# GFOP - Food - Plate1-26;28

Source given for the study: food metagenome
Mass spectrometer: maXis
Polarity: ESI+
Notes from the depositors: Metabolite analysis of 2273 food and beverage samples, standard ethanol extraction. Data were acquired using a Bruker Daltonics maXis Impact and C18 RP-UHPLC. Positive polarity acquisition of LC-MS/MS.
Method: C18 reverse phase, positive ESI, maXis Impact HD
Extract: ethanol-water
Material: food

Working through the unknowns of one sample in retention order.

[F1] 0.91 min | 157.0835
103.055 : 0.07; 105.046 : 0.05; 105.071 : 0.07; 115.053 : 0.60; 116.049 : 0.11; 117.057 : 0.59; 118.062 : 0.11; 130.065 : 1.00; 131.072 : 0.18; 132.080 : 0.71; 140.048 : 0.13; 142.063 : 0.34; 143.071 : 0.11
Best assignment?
Not annotated.

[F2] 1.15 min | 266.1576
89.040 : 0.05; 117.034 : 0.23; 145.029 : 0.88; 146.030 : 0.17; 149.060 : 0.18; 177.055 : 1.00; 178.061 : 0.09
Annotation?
[M+H]+ of C14H20N2O3; best candidate, uncertain: Feruloylputrescine, COc1cc(C=CC(=O)NCCCCN)ccc1O. What was isolated is the M+1 isotope of that ion.

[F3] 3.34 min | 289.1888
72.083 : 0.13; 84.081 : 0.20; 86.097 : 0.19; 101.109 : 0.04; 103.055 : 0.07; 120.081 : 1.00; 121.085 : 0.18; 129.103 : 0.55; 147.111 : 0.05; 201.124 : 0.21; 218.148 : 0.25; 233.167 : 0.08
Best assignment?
Low-mass fragments fit 120.081 C8H10N+, 86.097 C5H12N+, 84.081 C5H10N+.

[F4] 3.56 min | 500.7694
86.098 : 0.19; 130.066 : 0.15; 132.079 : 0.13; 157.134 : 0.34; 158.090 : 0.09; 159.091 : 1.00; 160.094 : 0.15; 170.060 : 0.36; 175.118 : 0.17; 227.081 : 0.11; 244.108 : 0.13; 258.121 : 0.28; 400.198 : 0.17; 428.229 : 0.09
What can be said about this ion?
Low-mass fragments fit 159.091 C10H11N2+, 157.134 C8H17N2O+, 130.066 C9H8N+.

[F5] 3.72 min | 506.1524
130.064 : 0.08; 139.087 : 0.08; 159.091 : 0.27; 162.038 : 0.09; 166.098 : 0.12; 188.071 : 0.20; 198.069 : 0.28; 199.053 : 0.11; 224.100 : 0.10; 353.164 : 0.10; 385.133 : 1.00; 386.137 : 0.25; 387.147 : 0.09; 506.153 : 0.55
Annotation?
Low-mass fragments fit 159.091 C10H11N2+, 139.087 C7H11N2O+.

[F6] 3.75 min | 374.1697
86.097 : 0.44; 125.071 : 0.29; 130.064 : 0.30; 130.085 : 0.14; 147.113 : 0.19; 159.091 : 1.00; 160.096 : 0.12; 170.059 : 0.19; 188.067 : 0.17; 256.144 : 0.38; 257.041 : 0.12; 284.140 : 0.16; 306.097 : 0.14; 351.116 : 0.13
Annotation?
Best ion formula, uncertain: C19H24N3O5+. A better scan would help confirm this.
Peak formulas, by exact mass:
m/z 86.097 C5H12N+
m/z 125.071 C6H9N2O+
m/z 147.113 C6H15N2O2+
m/z 159.091 C10H11N2+
m/z 170.059 C11H8NO+
m/z 188.067 C6H10N3O4+
m/z 256.144 C15H18N3O+
m/z 284.140 C16H18N3O2+ (C3H6O3 lost)

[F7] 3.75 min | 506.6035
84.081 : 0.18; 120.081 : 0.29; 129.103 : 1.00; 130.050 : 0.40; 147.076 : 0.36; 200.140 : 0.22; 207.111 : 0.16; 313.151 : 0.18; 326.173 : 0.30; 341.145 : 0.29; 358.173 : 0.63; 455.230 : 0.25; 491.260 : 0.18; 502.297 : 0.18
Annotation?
Low-mass fragments fit 147.076 C5H11N2O3+, 130.050 C5H8NO3+, 129.103 C6H13N2O+, 120.081 C8H10N+, 84.081 C5H10N+.

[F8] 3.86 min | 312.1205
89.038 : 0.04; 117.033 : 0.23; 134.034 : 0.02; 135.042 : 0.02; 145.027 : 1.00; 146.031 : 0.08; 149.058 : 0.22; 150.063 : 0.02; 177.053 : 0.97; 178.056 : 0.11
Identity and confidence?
Unknown.
